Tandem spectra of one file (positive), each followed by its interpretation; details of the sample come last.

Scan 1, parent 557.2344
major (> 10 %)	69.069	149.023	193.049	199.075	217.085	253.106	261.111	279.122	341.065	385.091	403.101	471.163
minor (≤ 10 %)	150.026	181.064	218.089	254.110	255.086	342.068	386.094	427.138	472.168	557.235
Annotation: Tentative composition C30H37O10+. Observed at 16.7 min.
Assigned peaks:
  69.069 C5H9+
  149.023 C8H5O3+
  181.064 C13H9O+
  193.049 C10H9O4+
  199.075 C13H11O2+
  217.085 C13H13O3+
  253.106 C13H17O5+
  255.086 C12H15O6+
  261.111 C15H17O4+
  279.122 C15H19O5+
  341.065 C18H13O7+
  385.091 C20H17O8+
  403.101 C20H19O9+
  427.138 C23H23O8+
  471.163 C25H27O9+ loss of C5H10O
  557.235 C30H37O10+ (precursor)

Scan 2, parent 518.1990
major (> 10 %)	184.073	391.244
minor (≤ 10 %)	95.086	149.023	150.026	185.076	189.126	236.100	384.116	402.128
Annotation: Composition C26H32NO10+; not identified further. A better scan would help confirm this. Some main peaks are unassigned, so the spectrum may be mixed. Observed at 16.6 min.

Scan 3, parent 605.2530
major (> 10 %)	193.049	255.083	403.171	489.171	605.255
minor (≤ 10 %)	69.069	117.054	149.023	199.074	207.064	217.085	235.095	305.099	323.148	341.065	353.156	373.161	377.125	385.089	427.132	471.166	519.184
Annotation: Likely formula C29H42O12 ([M+Na]+, ion C29H42NaO12+). Observed at 16.6 min.
Assigned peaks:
  69.069 C5H9+
  117.054 C5H9O3+
  149.023 C8H5O3+
  193.049 C10H9O4+
  199.074 C13H11O2+
  207.064 C11H11O4+
  217.085 C13H13O3+
  235.095 C13H15O4+
  255.083 C10H16NaO6+
  305.099 C14H18NaO6+
  323.148 C17H23O6+
  353.156 C16H26NaO7+
  373.161 C19H26NaO6+
  403.171 C20H28NaO7+
  489.171 C23H30NaO10+
  605.255 C29H42NaO12+ (precursor)

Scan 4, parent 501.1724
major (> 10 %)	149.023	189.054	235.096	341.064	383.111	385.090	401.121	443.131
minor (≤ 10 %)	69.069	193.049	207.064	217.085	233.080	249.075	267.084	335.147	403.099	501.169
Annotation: Likely formula C26H28O10 ([M+H]+, ion C26H29O10+). Observed at 16.5 min.
Assigned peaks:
  69.069 C5H9+
  149.023 C8H5O3+
  189.054 C11H9O3+
  193.049 C10H9O4+
  217.085 C13H13O3+
  233.080 C13H13O4+
  235.096 C13H15O4+
  249.075 C13H13O5+
  335.147 C18H23O6+
  341.064 C18H13O7+
  383.111 C21H19O7+
  385.090 C20H17O8+
  401.121 C21H21O8+
  443.131 C23H23O9+ loss of C3H6O
  501.169 C26H29O10+ (precursor)

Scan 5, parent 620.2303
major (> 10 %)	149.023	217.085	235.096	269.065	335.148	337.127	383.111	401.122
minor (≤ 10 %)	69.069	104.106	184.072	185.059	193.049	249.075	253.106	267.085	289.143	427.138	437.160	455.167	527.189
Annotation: Likely formula C30H34O13 ([M+NH4]+, ion C30H38NO13+). Observed at 16.7 min.
Assigned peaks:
  149.023 C8H5O3+
  185.059 C12H9O2+
  193.049 C10H9O4+
  217.085 C13H13O3+
  235.096 C13H15O4+
  249.075 C13H13O5+
  253.106 C13H17O5+
  267.085 C13H15O6+
  269.065 C12H13O7+
  289.143 C17H21O4+
  335.148 C18H23O6+
  337.127 C17H21O7+
  383.111 C21H19O7+
  401.122 C21H21O8+
  427.138 C23H23O8+
  527.189 C28H31O10+ loss of C2H7NO3

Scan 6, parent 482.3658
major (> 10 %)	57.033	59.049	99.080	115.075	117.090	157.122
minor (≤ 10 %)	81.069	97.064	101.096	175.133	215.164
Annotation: Likely formula C24H48O8 ([M+NH4]+, ion C24H52NO8+). Observed at 16.5 min.
Assigned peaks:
  57.033 C3H5O+
  59.049 C3H7O+
  81.069 C6H9+
  99.080 C6H11O+
  101.096 C6H13O+
  115.075 C6H11O2+
  117.090 C6H13O2+
  157.122 C9H17O2+
  175.133 C9H19O3+
Candidates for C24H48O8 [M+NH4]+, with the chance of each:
  0.22 C=CCOCC(C)OCC(C)OCC(C)OCC(C)OCC(C)OCC(C)OCC(C)O (in silico)
  0.78 something else

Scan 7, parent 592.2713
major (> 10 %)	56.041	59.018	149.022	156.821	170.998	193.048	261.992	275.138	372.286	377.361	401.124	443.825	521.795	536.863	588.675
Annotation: Tentative composition C30H42NO11+. A better scan would help confirm this. Observed at 16.7 min.

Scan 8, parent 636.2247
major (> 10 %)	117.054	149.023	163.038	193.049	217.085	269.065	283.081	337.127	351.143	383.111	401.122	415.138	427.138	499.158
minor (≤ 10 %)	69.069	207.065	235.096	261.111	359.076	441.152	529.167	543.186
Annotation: Likely formula C30H34O14 ([M+NH4]+, ion C30H38NO14+). Another ion of the same compound would help confirm this. Observed at 16.7 min.
Assigned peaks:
  69.069 C5H9+
  117.054 C5H9O3+
  149.023 C8H5O3+
  163.038 C9H7O3+
  193.049 C10H9O4+
  207.065 C11H11O4+
  217.085 C13H13O3+
  235.096 C13H15O4+
  261.111 C15H17O4+
  269.065 C12H13O7+
  283.081 C13H15O7+
  337.127 C17H21O7+
  351.143 C18H23O7+
  383.111 C21H19O7+
  401.122 C21H21O8+
  415.138 C22H23O8+
  427.138 C23H23O8+
  441.152 C24H25O8+
  499.158 C26H27O10+
  529.167 C27H29O11+

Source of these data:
Source given for the study: environmental samples
Instrument: LTQ Orbitrap Elite
Sample: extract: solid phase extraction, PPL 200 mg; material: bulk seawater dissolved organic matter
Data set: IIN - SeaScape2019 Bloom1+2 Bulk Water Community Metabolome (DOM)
